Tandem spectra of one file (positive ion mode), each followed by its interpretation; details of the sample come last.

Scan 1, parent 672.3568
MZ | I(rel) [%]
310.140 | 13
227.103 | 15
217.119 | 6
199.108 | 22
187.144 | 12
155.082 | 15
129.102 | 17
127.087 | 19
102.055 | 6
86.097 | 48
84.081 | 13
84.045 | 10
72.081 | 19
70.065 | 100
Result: By mass alone: 86.097 C5H12N+, 72.081 C4H10N+, 70.065 C4H8N+. Possible markers: 86.097 (leucine or isoleucine immonium), 70.065 (proline immonium). No confident formula. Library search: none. Retention time: 2.4 min.

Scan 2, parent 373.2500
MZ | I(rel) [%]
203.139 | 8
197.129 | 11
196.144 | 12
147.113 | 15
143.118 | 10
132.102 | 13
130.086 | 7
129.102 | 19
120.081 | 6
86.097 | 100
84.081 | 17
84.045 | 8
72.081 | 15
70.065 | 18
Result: By mass alone: 86.097 C5H12N+, 84.081 C5H10N+, 70.065 C4H8N+. Possible markers: 86.097 (leucine or isoleucine immonium), 84.081 (lysine or pipecolate immonium), 70.065 (proline immonium). No confident formula. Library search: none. Retention time: 2.4 min.

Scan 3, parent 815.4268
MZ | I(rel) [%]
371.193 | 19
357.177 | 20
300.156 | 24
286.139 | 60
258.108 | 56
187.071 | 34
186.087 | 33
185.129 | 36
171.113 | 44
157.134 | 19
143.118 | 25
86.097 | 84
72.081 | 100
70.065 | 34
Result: By mass alone: 171.113 C8H15N2O2+, 86.097 C5H12N+, 72.081 C4H10N+. Possible markers: 86.097 (leucine or isoleucine immonium). No confident formula. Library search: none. Retention time: 2.4 min.

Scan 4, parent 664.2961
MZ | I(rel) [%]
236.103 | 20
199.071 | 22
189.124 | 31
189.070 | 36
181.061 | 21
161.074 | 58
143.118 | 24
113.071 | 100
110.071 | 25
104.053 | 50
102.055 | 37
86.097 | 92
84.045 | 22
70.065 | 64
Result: C26H46N7O11S+; most likely C26H45N7O11S as [M+H]+. No structure assigned. Confidence 0.90. Retention time: 2.5 min.

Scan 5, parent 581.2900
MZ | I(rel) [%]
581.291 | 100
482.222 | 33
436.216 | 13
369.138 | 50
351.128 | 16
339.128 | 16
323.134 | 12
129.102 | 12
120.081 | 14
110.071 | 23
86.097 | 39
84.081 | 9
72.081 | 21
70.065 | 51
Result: By mass alone: 110.071 C5H8N3+, 86.097 C5H12N+, 70.065 C4H8N+. Possible markers: 110.071 (histidine immonium), 86.097 (leucine or isoleucine immonium), 70.065 (proline immonium). Tentative formulas, best first: C24H42N6NaO9+ (100% of fragment height). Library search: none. Retention time: 2.5 min.

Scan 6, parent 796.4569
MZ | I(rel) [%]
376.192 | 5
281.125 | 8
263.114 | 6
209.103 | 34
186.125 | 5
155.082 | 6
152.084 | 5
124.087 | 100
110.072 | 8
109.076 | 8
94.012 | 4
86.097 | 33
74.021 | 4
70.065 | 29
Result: By mass alone: 124.087 C6H10N3+, 86.097 C5H12N+, 70.065 C4H8N+. Possible markers: 86.097 (leucine or isoleucine immonium), 70.065 (proline immonium). No confident formula. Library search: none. Retention time: 2.5 min.

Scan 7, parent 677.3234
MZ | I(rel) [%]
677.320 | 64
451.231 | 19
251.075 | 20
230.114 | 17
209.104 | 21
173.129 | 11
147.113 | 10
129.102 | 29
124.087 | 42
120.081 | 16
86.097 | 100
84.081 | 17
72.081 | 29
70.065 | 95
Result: Ion formula probably C28H46N8NaO10+. Another ion of the same compound would help confirm this. Confidence 0.73. Retention time: 2.5 min.

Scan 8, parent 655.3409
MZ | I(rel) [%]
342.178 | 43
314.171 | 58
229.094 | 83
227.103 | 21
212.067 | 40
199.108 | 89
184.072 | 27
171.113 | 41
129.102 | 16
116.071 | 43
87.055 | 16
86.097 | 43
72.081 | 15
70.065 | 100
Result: Ion formula probably C28H47N8O10+. Likely class: Polypeptides. Confidence 0.75. Retention time: 2.5 min.

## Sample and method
Source: Mus musculus
MS platform: Q Exactive
Extract: methanol-water (1:1)
Material: jejunum
Method: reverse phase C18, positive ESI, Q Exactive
Study: ABX 3D Mouse Plates 1-16
Accession: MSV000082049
